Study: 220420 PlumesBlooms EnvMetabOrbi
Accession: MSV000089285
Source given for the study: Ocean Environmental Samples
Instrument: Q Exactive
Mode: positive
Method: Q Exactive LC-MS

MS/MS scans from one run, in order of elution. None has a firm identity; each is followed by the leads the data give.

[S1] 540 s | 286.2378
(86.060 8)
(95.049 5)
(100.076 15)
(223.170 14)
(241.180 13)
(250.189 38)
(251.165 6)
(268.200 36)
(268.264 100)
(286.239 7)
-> The ion is C16H32NO3+. This scan alone may not settle the call. Some main peaks are unassigned, so the spectrum may be mixed.

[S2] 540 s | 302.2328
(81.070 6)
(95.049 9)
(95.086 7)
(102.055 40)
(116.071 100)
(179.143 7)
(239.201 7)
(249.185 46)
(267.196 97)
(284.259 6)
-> Best ion formula, uncertain: C16H32NO4+. (p = 0.89).
Assigned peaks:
- 267.196: C16H27O3+ loss of H2O + NH3
- 249.185: C16H25O2+ loss of 2 H2O + NH3
- 239.201: C15H27O2+ loss of CH5NO2
- 95.086: C7H11+
- 95.049: C6H7O+
- 81.070: C6H9+

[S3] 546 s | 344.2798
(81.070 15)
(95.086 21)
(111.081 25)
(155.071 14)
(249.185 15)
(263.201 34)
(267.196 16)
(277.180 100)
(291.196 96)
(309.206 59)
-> Best ion formula, uncertain: C19H38NO4+. Some main peaks are unassigned, so the spectrum may be mixed.

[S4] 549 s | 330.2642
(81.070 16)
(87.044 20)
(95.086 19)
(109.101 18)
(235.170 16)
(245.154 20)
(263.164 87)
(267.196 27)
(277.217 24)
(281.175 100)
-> Likely formula C18H32O4 ([M+NH4]+, ion C18H36NO4+).

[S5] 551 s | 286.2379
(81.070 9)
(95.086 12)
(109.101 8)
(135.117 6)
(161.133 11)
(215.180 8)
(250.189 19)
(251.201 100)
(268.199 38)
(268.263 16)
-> Likely formula C16H28O3 ([M+NH4]+, ion C16H32NO3+). (p = 0.85).
Assigned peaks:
- 251.201: C16H27O2+ loss of H2O + NH3
- 215.180: C16H23+ loss of H9NO3
- 135.117: C10H15+
- 109.101: C8H13+
- 95.086: C7H11+
- 81.070: C6H9+

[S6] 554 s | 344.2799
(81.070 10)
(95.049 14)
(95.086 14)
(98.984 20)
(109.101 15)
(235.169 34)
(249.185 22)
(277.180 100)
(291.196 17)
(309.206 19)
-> Best ion formula, uncertain: C19H38NO4+. This scan alone may not settle the call. Some main peaks are unassigned, so the spectrum may be mixed.

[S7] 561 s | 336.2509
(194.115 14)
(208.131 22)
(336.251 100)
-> Best ion formula, uncertain: C18H35NNaO3+. (p = 0.89).
Assigned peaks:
- 336.251: C18H35NNaO3+ (precursor)
- 208.131: C10H19NNaO2+
- 194.115: C9H17NNaO2+

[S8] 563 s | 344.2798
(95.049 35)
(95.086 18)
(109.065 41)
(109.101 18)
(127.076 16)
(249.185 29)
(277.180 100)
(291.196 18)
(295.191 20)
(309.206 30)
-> Best ion formula, uncertain: C19H38NO4+. (p = 0.56).
Assigned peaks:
- 249.185: C16H25O2+ loss of C3H13NO2
- 127.076: C7H11O2+
- 109.101: C8H13+
- 109.065: C7H9O+
- 95.086: C7H11+
- 95.049: C6H7O+

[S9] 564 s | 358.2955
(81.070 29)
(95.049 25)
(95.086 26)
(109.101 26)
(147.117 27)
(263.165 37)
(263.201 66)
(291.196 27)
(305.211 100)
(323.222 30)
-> Likely formula C20H36O4 ([M+NH4]+, ion C20H40NO4+). (p = 0.71).
Assigned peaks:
- 263.201: C17H27O2+ loss of C3H13NO2
- 147.117: C11H15+
- 109.101: C8H13+
- 95.086: C7H11+
- 95.049: C6H7O+
- 81.070: C6H9+

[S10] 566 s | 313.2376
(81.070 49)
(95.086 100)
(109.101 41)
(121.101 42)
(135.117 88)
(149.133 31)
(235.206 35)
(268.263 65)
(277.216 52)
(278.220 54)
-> Likely formula C18H32O4 ([M+H]+, ion C18H33O4+). (p = 0.72).
Assigned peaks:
- 277.216: C18H29O2+ loss of 2 H2O
- 235.206: C16H27O+ loss of C2H6O3
- 149.133: C11H17+
- 135.117: C10H15+
- 109.101: C8H13+
- 95.086: C7H11+
- 81.070: C6H9+

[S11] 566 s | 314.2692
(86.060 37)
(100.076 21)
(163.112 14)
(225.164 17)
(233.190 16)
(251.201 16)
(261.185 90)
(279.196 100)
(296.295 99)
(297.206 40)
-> The ion is C18H36NO3+. This scan alone may not settle the call. Some main peaks are unassigned, so the spectrum may be mixed.

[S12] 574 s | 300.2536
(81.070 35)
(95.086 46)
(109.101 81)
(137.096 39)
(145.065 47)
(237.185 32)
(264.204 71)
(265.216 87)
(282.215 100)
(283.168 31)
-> Likely formula C17H30O3 ([M+NH4]+, ion C17H34NO3+). (p = 0.84).
Assigned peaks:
- 265.216: C17H29O2+ loss of H2O + NH3
- 237.185: C15H25O2+ loss of C2H9NO
- 137.096: C9H13O+
- 109.101: C8H13+
- 95.086: C7H11+
- 81.070: C6H9+

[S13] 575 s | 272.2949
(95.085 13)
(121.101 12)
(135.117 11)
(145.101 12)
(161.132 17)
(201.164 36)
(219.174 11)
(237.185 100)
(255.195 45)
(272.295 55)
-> Best ion formula, uncertain: C17H38NO+. This spectrum alone may not be enough to confirm it. Some main peaks are unassigned, so the spectrum may be mixed.

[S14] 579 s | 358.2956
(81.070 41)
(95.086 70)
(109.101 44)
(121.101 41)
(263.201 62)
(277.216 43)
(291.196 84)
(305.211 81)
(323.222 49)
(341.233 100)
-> Best ion formula, uncertain: C20H40NO4+. This scan alone may not settle the call. (p = 0.76).
Assigned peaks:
- 277.216: C18H29O2+ loss of C2H11NO2
- 263.201: C17H27O2+ loss of C3H13NO2
- 109.101: C8H13+
- 95.086: C7H11+
- 81.070: C6H9+

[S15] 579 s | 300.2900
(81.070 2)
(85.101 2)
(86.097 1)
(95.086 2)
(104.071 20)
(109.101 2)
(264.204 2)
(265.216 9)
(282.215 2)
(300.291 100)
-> Likely formula C18H37NO2 ([M+H]+, ion C18H38NO2+). (p = 0.80).
Assigned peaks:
- 300.291: C18H38NO2+ (precursor)
- 109.101: C8H13+
- 104.071: C4H10NO2+
- 95.086: C7H11+
- 86.097: C5H12N+
- 85.101: C6H13+
- 81.070: C6H9+

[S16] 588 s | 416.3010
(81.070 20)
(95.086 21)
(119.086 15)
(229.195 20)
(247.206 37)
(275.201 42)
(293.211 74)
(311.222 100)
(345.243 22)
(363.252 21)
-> Best ion formula, uncertain: C22H42NO6+. (p = 0.53).
Assigned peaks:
- 363.252: C22H35O4+ loss of 2 H2O + NH3
- 345.243: C22H33O3+ loss of H9NO3
- 311.222: C18H31O4+
- 119.086: C9H11+
- 95.086: C7H11+
- 81.070: C6H9+

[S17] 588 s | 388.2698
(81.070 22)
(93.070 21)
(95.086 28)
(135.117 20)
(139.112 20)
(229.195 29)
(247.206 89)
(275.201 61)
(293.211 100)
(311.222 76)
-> Best ion formula, uncertain: C20H38NO6+. (p = 0.65).
Assigned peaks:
- 311.222: C18H31O4+ loss of C2H7NO2
- 293.211: C18H29O3+ loss of C2H9NO3
- 275.201: C18H27O2+
- 247.206: C17H27O+
- 229.195: C17H25+
- 139.112: C9H15O+
- 135.117: C10H15+
- 95.086: C7H11+
- 93.070: C7H9+
- 81.070: C6H9+

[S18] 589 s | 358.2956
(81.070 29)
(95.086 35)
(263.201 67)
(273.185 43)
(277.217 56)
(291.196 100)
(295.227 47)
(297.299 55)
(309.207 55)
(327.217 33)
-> Likely formula C20H36O4 ([M+NH4]+, ion C20H40NO4+). This scan alone may not settle the call. (p = 0.92).
Assigned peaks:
- 295.227: C18H31O3+ loss of C2H9NO
- 277.217: C18H29O2+ loss of C2H11NO2
- 263.201: C17H27O2+ loss of C3H13NO2
- 95.086: C7H11+
- 81.070: C6H9+

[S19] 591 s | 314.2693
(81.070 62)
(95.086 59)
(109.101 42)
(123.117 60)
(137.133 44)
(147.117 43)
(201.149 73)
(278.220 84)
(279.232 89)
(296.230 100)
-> The ion is C18H36NO3+. (p = 0.97).
Assigned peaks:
- 279.232: C18H31O2+ loss of H2O + NH3
- 201.149: C11H21O3+
- 147.117: C11H15+
- 137.133: C10H17+
- 123.117: C9H15+
- 109.101: C8H13+
- 95.086: C7H11+
- 81.070: C6H9+

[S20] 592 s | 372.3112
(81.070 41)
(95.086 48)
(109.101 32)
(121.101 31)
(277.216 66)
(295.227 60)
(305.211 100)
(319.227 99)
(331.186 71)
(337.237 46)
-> The ion is C21H42NO4+. (p = 0.95).
Assigned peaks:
- 295.227: C18H31O3+ loss of C3H11NO
- 277.216: C18H29O2+ loss of C3H13NO2
- 109.101: C8H13+
- 95.086: C7H11+
- 81.070: C6H9+

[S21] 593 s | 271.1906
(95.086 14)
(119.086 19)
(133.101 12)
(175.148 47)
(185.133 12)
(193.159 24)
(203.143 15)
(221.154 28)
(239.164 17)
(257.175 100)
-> Tentatively the lipid FA 14:2;O2 methyl ester (C15H26O4, [M+H]+). (p = 0.55).
Assigned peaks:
- 257.175: C14H25O4+ loss of CH2
- 239.164: C14H23O3+ loss of CH4O
- 221.154: C14H21O2+ loss of CH6O2
- 203.143: C14H19O+ loss of CH8O3
- 193.159: C13H21O+ loss of C2H6O3
- 185.133: C14H17+ loss of CH10O4
- 175.148: C13H19+ loss of C2H8O4
- 119.086: C9H11+
- 95.086: C7H11+

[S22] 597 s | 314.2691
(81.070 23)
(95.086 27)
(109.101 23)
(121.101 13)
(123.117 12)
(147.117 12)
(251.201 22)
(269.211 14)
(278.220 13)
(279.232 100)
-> Likely formula C18H32O3 ([M+NH4]+, ion C18H36NO3+). (p = 0.94).
Assigned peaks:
- 279.232: C18H31O2+ loss of H2O + NH3
- 269.211: C16H29O3+ loss of C2H7N
- 251.201: C16H27O2+ loss of C2H9NO
- 147.117: C11H15+
- 123.117: C9H15+
- 109.101: C8H13+
- 95.086: C7H11+
- 81.070: C6H9+

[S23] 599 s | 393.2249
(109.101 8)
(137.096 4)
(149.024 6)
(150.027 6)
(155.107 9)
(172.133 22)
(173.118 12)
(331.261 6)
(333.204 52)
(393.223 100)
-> Best ion formula, uncertain: C20H34NaO6+. (p = 0.52).
Assigned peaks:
- 393.223: C20H34NaO6+ (precursor)
- 333.204: C18H30NaO4+ loss of C2H4O2
- 173.118: C9H17O3+
- 155.107: C9H15O2+
- 149.024: C8H5O3+
- 137.096: C9H13O+
- 109.101: C8H13+

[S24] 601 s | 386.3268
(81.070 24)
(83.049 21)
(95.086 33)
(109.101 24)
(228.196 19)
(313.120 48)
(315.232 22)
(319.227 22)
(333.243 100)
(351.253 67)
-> Likely formula C22H40O4 ([M+NH4]+, ion C22H44NO4+). This scan alone may not settle the call. (p = 0.90).
Assigned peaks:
- 228.196: C13H26NO2+
- 109.101: C8H13+
- 95.086: C7H11+
- 83.049: C5H7O+
- 81.070: C6H9+

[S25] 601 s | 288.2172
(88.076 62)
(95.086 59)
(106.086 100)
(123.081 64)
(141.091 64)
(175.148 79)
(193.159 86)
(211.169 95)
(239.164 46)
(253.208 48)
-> The ion is C15H30NO4+. This scan alone may not settle the call. (p = 0.96).
Assigned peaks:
- 239.164: C14H23O3+ loss of CH7NO
- 211.169: C13H23O2+ loss of C2H7NO2
- 193.159: C13H21O+ loss of C2H9NO3
- 175.148: C13H19+
- 141.091: C8H13O2+
- 123.081: C8H11O+
- 95.086: C7H11+

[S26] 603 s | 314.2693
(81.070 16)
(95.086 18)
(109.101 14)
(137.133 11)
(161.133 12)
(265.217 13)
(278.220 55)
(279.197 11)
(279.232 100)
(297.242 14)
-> Likely formula C18H32O3 ([M+NH4]+, ion C18H36NO3+). (p = 0.76).
Assigned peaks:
- 297.242: C18H33O3+ loss of NH3
- 279.232: C18H31O2+ loss of H2O + NH3
- 265.217: C17H29O2+ loss of CH7NO
- 161.133: C12H17+
- 137.133: C10H17+
- 109.101: C8H13+
- 95.086: C7H11+
- 81.070: C6H9+

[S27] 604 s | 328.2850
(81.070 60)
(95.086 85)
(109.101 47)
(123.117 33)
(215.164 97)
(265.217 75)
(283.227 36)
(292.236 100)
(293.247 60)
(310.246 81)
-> Likely formula C19H34O3 ([M+NH4]+, ion C19H38NO3+). (p = 0.80).
Assigned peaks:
- 293.247: C19H33O2+ loss of H2O + NH3
- 283.227: C17H31O3+ loss of C2H7N
- 265.217: C17H29O2+ loss of C2H9NO
- 215.164: C12H23O3+
- 123.117: C9H15+
- 109.101: C8H13+
- 95.086: C7H11+
- 81.070: C6H9+

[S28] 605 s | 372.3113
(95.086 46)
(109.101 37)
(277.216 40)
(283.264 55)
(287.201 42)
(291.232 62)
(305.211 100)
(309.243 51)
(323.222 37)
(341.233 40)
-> Likely formula C21H38O4 ([M+NH4]+, ion C21H42NO4+). (p = 0.96).
Assigned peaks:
- 309.243: C19H33O3+ loss of C2H9NO
- 291.232: C19H31O2+ loss of C2H11NO2
- 283.264: C18H35O2+ loss of C3H7NO2
- 277.216: C18H29O2+ loss of C3H13NO2
- 109.101: C8H13+
- 95.086: C7H11+

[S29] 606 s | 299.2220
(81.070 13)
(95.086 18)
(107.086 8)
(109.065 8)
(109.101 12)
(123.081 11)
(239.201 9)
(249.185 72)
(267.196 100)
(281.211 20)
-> Likely formula C17H30O4 ([M+H]+, ion C17H31O4+). (p = 0.96).
Assigned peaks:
- 281.211: C17H29O3+ loss of H2O
- 267.196: C16H27O3+ loss of CH4O
- 249.185: C16H25O2+ loss of CH6O2
- 239.201: C15H27O2+ loss of C2H4O2
- 123.081: C8H11O+
- 109.101: C8H13+
- 109.065: C7H9O+
- 107.086: C8H11+
- 95.086: C7H11+
- 81.070: C6H9+

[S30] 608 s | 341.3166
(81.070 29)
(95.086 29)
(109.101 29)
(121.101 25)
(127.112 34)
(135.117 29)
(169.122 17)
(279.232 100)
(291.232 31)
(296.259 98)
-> Best ion formula, uncertain: C20H41N2O2+. This scan alone may not settle the call. (p = 0.72).
Assigned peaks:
- 296.259: C18H34NO2+ loss of C2H7N
- 169.122: C10H17O2+
- 135.117: C10H15+
- 127.112: C8H15O+
- 109.101: C8H13+
- 95.086: C7H11+
- 81.070: C6H9+
Ranked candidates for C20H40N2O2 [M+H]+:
- CC(C)CCC(CC(=O)NCCCN(C)C)C1CCOC(C)(C)C1 (27%)
- none of these (73%)

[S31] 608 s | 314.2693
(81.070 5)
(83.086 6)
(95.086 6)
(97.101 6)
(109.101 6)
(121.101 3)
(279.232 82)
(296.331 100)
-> Likely formula C18H32O3 ([M+NH4]+, ion C18H36NO3+).

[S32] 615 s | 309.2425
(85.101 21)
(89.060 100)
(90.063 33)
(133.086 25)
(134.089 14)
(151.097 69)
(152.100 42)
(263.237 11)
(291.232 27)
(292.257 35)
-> The ion is C19H33O3+. Some main peaks are unassigned, so the spectrum may be mixed.

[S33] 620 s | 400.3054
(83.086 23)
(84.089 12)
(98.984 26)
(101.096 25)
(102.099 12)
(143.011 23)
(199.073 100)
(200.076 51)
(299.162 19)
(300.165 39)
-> Best ion formula, uncertain: C22H42NO5+. This scan alone may not settle the call. Some main peaks are unassigned, so the spectrum may be mixed.

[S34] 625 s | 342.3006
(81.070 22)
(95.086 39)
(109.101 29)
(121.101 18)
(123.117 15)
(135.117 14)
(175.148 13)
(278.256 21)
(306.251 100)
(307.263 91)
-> Likely formula C20H36O3 ([M+NH4]+, ion C20H40NO3+). (p = 0.87).
Assigned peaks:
- 307.263: C20H35O2+ loss of H2O + NH3
- 175.148: C13H19+
- 135.117: C10H15+
- 123.117: C9H15+
- 109.101: C8H13+
- 95.086: C7H11+
- 81.070: C6H9+
